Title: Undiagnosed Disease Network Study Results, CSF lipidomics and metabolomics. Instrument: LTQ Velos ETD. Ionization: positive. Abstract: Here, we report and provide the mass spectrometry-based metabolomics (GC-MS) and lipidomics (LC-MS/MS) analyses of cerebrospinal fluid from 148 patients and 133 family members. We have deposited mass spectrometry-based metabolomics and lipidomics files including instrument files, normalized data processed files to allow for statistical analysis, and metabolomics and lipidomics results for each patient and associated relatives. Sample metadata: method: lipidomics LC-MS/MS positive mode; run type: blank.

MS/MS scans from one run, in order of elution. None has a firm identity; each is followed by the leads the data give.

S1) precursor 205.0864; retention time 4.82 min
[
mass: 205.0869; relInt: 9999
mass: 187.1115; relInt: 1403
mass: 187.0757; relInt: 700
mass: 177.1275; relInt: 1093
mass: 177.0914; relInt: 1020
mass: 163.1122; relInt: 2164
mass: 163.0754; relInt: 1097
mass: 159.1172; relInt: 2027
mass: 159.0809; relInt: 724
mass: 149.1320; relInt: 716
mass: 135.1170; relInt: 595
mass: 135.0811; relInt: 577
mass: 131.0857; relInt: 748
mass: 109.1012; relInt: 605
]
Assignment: Tentative composition C12H13O3+. This scan alone may not settle the call.

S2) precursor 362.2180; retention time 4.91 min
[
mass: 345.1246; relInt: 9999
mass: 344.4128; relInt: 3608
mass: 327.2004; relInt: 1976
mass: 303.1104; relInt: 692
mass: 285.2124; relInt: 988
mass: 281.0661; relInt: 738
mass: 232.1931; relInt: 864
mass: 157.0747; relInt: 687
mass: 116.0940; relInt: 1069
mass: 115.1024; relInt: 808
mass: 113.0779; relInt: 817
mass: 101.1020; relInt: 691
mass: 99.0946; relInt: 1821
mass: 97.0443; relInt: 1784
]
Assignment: The ion is C17H32NO7+. This scan alone may not settle the call. Much of the strong signal is not assigned to this ion.

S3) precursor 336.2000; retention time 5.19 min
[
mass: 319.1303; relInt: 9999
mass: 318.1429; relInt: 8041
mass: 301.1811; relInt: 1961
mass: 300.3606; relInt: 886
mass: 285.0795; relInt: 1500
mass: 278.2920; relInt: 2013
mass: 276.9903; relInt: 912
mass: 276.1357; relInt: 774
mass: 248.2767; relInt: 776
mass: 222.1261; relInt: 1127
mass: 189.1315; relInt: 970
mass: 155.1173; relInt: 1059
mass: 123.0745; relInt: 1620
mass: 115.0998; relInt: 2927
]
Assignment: Tentative composition C15H30NO7+. Another ion of the same compound would help confirm this. Much of the strong signal is not assigned to this ion.

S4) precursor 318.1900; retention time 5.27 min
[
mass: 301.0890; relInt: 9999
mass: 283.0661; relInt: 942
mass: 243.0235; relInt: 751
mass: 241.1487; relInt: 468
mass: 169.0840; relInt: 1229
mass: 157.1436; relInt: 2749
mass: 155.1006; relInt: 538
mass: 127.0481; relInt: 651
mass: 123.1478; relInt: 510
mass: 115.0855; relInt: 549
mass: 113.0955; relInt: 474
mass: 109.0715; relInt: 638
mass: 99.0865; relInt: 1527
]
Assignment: The ion is C15H28NO6+. This scan alone may not settle the call. Much of the strong signal is not assigned to this ion.

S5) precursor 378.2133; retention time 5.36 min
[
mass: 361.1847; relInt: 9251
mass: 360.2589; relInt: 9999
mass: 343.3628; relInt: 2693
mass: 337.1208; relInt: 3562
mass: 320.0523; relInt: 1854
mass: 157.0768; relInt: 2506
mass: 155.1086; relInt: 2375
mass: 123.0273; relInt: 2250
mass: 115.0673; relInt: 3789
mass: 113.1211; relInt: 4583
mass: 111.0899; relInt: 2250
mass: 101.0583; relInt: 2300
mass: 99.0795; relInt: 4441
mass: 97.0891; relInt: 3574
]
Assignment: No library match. No formula scored well. Losses from the precursor: NH3 to 361.1847.

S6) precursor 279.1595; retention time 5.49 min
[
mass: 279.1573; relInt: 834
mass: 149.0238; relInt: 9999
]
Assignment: [M+H]+ of C16H22O4; a weak lead is Dibutyl phthalate, CCCCOC(=O)c1ccccc1C(=O)OCCCC or something close to it. Class: Benzene and substituted derivatives. Confidence 0.51.
Peak formulas, by exact mass: 149.0238 = C8H5O3+; 279.1573 = C16H23O4+ (precursor)
Structure candidates for C16H22O4 [M+H]+, most likely first: Dibutyl phthalate, CCCCOC(=O)c1ccccc1C(=O)OCCCC: 0.51; Diisobutyl phthalate, CC(C)COC(=O)c1ccccc1C(=O)OCC(C)C: 0.07; MEHP, CCCCC(CC)COC(=O)c1ccccc1C(=O)O: 0.05; other: 0.37

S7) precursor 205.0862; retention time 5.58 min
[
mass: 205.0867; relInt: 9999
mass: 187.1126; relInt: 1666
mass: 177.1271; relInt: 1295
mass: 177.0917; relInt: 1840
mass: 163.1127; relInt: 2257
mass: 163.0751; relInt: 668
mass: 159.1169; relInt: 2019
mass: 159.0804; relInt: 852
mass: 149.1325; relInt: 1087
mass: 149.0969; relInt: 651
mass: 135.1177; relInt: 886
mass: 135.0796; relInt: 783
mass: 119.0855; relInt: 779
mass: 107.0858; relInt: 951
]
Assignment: Tentative composition C12H13O3+. This scan alone may not settle the call.

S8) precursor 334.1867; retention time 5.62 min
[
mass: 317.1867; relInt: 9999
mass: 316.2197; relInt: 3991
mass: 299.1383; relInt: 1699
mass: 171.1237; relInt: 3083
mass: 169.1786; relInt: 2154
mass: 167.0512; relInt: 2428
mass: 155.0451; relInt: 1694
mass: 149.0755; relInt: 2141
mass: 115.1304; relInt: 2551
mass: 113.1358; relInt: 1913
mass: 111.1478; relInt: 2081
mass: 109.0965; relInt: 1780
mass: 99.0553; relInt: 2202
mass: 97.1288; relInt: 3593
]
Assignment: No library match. No formula scored well.

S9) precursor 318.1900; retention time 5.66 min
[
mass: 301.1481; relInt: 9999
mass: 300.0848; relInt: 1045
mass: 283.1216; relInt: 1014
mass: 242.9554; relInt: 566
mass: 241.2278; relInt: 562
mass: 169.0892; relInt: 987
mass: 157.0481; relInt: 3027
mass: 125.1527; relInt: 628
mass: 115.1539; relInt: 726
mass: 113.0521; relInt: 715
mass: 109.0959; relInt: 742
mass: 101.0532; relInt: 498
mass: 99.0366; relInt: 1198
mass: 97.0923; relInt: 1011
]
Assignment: The ion is C15H28NO6+. This scan alone may not settle the call. Much of the strong signal is not assigned to this ion.

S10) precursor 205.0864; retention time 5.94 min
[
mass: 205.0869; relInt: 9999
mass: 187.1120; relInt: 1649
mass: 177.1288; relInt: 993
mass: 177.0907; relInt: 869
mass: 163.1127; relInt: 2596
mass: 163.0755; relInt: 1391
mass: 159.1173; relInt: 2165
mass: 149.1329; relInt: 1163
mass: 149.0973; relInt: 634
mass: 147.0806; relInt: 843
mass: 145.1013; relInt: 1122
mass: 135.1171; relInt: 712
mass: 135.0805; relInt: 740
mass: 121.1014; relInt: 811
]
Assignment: Tentative composition C12H13O3+. This scan alone may not settle the call.

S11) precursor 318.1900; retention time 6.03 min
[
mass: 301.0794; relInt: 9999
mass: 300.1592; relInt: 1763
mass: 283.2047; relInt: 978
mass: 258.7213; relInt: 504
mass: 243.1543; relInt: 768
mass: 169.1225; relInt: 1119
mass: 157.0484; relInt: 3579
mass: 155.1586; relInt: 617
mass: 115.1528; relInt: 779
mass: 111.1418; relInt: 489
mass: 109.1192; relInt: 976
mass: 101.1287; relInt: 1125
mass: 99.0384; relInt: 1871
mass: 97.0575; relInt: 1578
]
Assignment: The ion is C15H28NO6+. This scan alone may not settle the call. Much of the strong signal is not assigned to this ion.

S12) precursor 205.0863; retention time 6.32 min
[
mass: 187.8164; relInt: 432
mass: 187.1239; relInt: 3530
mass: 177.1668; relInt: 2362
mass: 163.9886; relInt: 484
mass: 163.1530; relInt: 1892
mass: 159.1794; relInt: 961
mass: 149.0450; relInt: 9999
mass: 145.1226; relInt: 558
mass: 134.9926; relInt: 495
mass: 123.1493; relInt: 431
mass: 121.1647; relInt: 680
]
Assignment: The ion is C12H13O3+. This scan alone may not settle the call. Much of the strong signal is not assigned to this ion.

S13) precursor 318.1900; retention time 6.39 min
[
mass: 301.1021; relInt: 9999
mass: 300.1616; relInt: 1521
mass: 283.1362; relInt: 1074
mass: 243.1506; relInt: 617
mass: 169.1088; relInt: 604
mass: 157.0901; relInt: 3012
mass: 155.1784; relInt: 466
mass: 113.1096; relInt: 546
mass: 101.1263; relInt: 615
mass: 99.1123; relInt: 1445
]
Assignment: The ion is C15H28NO6+. This scan alone may not settle the call. Much of the strong signal is not assigned to this ion.

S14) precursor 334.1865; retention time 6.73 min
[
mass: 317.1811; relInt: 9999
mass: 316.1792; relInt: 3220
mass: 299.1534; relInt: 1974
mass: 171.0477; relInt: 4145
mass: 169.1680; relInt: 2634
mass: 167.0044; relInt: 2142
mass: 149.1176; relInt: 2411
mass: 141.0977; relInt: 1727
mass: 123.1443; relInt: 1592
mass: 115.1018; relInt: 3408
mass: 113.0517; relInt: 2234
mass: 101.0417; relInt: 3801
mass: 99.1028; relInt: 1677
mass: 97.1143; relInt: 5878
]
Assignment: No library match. No formula scored well. By mass alone: 149.1176 C7H17O3+.

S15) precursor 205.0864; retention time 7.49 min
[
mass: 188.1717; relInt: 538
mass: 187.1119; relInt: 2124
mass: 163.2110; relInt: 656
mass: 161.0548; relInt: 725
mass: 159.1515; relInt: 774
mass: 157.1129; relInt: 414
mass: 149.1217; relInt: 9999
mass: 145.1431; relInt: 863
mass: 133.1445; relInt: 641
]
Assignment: Tentative composition C12H13O3+. This scan alone may not settle the call. Much of the strong signal is not assigned to this ion.

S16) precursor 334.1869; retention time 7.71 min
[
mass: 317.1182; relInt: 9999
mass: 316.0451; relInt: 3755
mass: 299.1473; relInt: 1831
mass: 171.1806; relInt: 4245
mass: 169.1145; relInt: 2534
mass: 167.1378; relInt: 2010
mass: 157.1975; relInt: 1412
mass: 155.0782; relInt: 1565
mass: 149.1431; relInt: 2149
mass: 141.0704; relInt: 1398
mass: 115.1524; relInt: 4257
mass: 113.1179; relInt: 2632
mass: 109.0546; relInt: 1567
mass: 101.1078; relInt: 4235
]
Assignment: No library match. No formula scored well. By mass alone: 141.0704 C11H9+, 101.1078 C5H13N2+.

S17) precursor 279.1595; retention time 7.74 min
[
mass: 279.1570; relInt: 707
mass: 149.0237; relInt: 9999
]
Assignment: [M+H]+ of C16H22O4; a weak lead is Dibutyl phthalate, CCCCOC(=O)c1ccccc1C(=O)OCCCC or something close to it. Confidence 0.52.
Peak formulas, by exact mass: 149.0237 = C8H5O3+; 279.1570 = C16H23O4+ (precursor)
Structure candidates for C16H22O4 [M+H]+, most likely first: Dibutyl phthalate, CCCCOC(=O)c1ccccc1C(=O)OCCCC: 0.52; Diisobutyl phthalate, CC(C)COC(=O)c1ccccc1C(=O)OCC(C)C: 0.07; MEHP, CCCCC(CC)COC(=O)c1ccccc1C(=O)O: 0.05; other: 0.36

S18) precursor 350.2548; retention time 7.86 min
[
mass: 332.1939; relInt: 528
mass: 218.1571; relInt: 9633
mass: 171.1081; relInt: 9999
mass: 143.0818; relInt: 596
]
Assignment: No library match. Tentative formulas, best first: C21H36NOS+ (score 0.12, explains 64%).

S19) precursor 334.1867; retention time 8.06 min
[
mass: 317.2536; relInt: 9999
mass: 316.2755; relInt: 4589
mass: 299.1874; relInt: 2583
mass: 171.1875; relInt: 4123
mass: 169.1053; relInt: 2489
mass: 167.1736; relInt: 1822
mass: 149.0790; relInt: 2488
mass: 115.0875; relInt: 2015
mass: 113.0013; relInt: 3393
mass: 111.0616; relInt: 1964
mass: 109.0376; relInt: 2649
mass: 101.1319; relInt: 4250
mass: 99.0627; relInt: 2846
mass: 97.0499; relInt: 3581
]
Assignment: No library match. No formula scored well. By mass alone: 171.1875 C10H23N2+, 115.0875 C5H11N2O+, 101.1319 C7H17+, 97.0499 C3H5N4+.

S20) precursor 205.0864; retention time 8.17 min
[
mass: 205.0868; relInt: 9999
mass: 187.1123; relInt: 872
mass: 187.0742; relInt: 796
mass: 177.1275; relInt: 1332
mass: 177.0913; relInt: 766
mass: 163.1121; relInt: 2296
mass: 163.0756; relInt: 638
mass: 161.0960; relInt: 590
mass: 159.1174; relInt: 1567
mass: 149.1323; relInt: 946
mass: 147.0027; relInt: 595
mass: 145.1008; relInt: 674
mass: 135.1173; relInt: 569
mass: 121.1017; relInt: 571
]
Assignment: Tentative composition C12H13O3+. This scan alone may not settle the call.

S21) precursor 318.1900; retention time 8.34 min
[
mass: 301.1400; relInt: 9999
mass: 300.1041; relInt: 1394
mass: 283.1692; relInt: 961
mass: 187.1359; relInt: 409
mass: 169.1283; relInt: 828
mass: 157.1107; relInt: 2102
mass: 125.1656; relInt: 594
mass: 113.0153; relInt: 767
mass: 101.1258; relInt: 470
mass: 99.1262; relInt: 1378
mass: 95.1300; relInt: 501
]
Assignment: The ion is C15H28NO6+. This scan alone may not settle the call. Much of the strong signal is not assigned to this ion.

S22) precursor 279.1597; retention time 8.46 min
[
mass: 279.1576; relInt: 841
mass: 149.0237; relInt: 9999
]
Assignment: Ion C16H23O4+, likely [M+H]+ of C16H22O4; structure open. Confidence 0.87.
Peak formulas, by exact mass: 149.0237 = C8H5O3+; 279.1576 = C16H23O4+ (precursor)
Structure candidates for C16H22O4 [M+H]+, most likely first: Diisobutyl phthalate, CC(C)COC(=O)c1ccccc1C(=O)OCC(C)C: 0.16; Dibutyl phthalate, CCCCOC(=O)c1ccccc1C(=O)OCCCC: 0.07; Octyl hydrogen phthalate, CCCCCCCCOC(=O)c1ccccc1C(=O)O: 0.06; other: 0.71

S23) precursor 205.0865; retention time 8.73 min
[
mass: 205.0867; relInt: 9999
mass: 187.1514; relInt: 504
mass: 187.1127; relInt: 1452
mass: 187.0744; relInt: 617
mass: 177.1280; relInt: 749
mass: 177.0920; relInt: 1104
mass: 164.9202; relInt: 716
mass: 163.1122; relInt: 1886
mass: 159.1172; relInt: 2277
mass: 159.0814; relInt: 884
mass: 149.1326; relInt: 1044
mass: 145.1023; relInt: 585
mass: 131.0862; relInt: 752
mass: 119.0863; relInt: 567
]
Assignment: Tentative composition C12H13O3+. This scan alone may not settle the call.

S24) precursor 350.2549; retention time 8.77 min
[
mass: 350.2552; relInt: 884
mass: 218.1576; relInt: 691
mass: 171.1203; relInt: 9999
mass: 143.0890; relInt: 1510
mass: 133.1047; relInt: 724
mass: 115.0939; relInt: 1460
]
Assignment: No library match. Tentative formulas, best first: C18H40NOS2+ (score 0.13, explains 82%).

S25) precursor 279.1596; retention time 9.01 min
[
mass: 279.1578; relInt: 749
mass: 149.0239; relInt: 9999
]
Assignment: Ion C16H23O4+, likely [M+H]+ of C16H22O4; structure open. Class: Benzene and substituted derivatives. Confidence 0.97.
Peak formulas, by exact mass: 149.0239 = C8H5O3+; 279.1578 = C16H23O4+ (precursor)
Structure candidates for C16H22O4 [M+H]+, most likely first: Dibutyl phthalate, CCCCOC(=O)c1ccccc1C(=O)OCCCC: 0.30; Diisobutyl phthalate, CC(C)COC(=O)c1ccccc1C(=O)OCC(C)C: 0.11; MEHP, CCCCC(CC)COC(=O)c1ccccc1C(=O)O: 0.07; Octyl hydrogen phthalate, CCCCCCCCOC(=O)c1ccccc1C(=O)O: 0.05; other: 0.47

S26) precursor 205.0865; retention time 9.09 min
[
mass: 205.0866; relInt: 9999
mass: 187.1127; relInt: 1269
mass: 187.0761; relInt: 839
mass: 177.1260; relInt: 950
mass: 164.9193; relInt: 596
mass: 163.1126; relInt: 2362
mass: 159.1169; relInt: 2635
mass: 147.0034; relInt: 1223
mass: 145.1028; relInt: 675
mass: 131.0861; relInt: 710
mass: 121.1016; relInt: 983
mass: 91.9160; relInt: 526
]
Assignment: Tentative composition C12H13O3+. This scan alone may not settle the call.

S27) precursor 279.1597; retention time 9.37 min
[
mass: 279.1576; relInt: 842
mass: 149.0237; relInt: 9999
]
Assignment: Ion C16H23O4+, likely [M+H]+ of C16H22O4; structure open. Confidence 0.78.
Peak formulas, by exact mass: 149.0237 = C8H5O3+; 279.1576 = C16H23O4+ (precursor)
Structure candidates for C16H22O4 [M+H]+, most likely first: Octyl hydrogen phthalate, CCCCCCCCOC(=O)c1ccccc1C(=O)O: 0.25; Diisobutyl phthalate, CC(C)COC(=O)c1ccccc1C(=O)OCC(C)C: 0.05; Dibutyl phthalate, CCCCOC(=O)c1ccccc1C(=O)OCCCC: 0.05; other: 0.65

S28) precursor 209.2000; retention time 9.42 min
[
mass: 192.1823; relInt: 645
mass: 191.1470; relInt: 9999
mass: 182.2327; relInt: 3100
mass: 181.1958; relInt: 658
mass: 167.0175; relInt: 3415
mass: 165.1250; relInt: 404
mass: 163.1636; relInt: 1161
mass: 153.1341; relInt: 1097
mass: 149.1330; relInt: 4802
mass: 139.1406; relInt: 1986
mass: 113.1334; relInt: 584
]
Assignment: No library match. No formula scored well. By mass alone: 149.1330 C11H17+, 113.1334 C8H17+.

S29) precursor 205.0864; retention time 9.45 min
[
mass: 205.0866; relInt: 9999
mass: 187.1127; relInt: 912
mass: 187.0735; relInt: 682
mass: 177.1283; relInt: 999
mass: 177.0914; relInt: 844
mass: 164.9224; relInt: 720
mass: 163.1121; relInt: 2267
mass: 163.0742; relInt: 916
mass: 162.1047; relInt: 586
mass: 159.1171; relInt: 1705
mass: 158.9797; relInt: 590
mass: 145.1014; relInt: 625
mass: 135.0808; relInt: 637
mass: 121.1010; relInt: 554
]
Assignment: Tentative composition C12H13O3+. This scan alone may not settle the call.
